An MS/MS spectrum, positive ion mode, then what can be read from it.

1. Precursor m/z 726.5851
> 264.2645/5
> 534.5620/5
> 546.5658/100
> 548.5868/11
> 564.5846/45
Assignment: Composition C42H80NO8+; not identified further. This scan alone may not settle the call. Elutes at 46.6 min.

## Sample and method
Sample origin: Mus musculus
Mass spectrometer: LTQ Orbitrap Velos
Treatment: mock (PBS)
Material: brain cortex
Strain: C57BL/6J
Time: 2 days
Extract: MPLEx chloroform/methanol, lipid phase
Method: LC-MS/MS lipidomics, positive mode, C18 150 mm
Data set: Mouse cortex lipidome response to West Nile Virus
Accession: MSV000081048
